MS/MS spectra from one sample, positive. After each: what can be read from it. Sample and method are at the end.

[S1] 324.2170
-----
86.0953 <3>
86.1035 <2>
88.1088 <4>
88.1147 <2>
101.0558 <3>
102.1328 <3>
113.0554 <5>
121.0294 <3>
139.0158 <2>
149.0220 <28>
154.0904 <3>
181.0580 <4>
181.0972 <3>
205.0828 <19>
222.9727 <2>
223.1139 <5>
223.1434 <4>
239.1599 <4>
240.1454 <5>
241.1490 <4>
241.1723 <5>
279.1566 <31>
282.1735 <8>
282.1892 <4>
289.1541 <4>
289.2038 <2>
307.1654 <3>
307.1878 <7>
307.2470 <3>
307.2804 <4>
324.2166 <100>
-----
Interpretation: Ion formula probably C18H30NO4+. The call may need more than this one scan. Observed at 9.1 min.

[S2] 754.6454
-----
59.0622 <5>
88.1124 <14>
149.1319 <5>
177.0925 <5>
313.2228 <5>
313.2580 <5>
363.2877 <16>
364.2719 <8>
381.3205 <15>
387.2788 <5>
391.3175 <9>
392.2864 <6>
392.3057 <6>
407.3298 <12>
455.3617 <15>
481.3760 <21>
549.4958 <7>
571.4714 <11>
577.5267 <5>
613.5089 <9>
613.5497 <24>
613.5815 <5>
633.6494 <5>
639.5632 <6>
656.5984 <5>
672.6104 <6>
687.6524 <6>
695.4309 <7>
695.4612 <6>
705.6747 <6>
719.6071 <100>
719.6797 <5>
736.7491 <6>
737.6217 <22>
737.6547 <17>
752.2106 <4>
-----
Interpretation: Neutral losses: H2O + NH3 to 719.6071. Small ions: 88.1124 C5H14N+. Observed at 9.2 min.

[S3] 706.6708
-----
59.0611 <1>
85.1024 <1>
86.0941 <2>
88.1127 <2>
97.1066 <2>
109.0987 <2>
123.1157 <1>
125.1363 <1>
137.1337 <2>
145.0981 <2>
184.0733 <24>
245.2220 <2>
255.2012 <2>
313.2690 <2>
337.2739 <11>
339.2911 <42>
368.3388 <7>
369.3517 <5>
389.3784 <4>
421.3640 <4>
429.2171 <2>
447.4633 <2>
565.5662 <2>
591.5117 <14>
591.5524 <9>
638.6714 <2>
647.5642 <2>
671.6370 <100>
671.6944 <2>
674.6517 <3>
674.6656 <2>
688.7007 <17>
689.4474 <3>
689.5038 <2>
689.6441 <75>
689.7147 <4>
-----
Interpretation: Ion formula probably C45H88NO4+. Confidence 0.54. Observed at 9.4 min.
Fragment ions: 184.0733: C9H12O4+• | 337.2739: C21H37O3+ | 339.2911: C21H39O3+ | 369.3517: C27H45+ | 389.3784: C27H49O+ | 671.6370: C45H83O3+ (H2O + NH3 lost) | 689.6441: C45H85O4+ (NH3 lost)

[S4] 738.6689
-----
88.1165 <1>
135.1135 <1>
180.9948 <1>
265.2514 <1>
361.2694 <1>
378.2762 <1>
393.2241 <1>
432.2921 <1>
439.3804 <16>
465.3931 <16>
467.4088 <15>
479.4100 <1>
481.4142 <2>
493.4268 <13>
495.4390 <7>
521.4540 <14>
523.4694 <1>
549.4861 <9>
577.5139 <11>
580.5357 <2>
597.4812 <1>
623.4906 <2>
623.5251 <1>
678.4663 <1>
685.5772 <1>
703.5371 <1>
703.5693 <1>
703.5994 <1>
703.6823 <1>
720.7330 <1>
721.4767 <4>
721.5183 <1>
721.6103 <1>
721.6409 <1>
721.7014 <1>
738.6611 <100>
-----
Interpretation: Tentative formulas, best first: C44H88N3O5+ (score 0.12, explains 79%). Observed at 9.5 min.

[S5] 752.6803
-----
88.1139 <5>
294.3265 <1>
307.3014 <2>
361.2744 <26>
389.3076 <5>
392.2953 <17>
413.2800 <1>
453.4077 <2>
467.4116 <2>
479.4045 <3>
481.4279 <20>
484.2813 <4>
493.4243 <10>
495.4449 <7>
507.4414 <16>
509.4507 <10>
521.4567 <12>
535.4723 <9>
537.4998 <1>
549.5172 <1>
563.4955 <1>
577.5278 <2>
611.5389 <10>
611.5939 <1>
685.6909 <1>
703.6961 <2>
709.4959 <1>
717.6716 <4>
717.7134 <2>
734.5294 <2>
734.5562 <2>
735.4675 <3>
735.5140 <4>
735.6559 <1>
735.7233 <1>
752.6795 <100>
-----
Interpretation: Ion formula probably C46H90NO6+. This scan alone may not settle the call. Confidence 0.72. Observed at 9.6 min.
Fragment ions: 307.3014: C21H39O+ | 361.2744: C23H37O3+ | 467.4116: C29H55O4+ | 481.4279: C30H57O4+ | 493.4243: C31H57O4+ | 507.4414: C32H59O4+ | 521.4567: C33H61O4+ | 535.4723: C34H63O4+ | 611.5939: C39H79O4+ (C7H11NO2 lost) | 752.6795: C46H90NO6+ precursor

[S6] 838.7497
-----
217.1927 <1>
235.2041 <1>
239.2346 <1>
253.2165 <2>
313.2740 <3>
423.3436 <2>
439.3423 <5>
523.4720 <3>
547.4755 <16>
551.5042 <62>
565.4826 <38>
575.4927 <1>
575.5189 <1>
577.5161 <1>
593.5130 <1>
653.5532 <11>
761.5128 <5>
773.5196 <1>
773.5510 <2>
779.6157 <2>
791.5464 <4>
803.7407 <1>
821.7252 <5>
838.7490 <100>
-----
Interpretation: Ion formula probably C51H100NO7+. Observed at 9.6 min.
Fragment ions: 313.2740: C19H37O3+ | 439.3423: C26H47O5+ | 523.4720: C33H63O4+ | 551.5042: C35H67O4+ | 565.4826: C35H65O5+ | 821.7252: C51H97O7+ (NH3 lost) | 838.7490: C51H100NO7+ precursor

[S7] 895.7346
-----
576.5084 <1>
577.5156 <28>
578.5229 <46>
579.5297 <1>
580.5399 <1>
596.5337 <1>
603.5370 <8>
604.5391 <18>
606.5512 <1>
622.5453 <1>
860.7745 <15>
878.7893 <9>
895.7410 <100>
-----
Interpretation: Ion formula probably C55H100NaO7+. Observed at 9.6 min.
Fragment ions: 603.5370: C39H71O4+ | 895.7410: C55H100NaO7+ precursor

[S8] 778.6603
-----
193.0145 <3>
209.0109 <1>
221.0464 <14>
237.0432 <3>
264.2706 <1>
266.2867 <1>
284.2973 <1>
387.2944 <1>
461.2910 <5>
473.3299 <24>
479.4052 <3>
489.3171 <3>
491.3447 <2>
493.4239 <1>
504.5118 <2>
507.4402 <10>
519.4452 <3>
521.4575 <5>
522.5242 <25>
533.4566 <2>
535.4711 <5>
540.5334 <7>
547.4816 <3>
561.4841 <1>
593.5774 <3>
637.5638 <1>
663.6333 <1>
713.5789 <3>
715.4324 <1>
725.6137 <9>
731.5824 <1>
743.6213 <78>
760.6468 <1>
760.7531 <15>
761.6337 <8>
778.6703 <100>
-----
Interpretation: Neutral losses: NH3 to 761.6337, H2O + NH3 to 743.6213. Observed at 9.6 min.

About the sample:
Organism: Mus musculus
Method: QTOF positive mode
Material: macrophages
Treatment: palmitate + oleate
Genotype: wild type
Study: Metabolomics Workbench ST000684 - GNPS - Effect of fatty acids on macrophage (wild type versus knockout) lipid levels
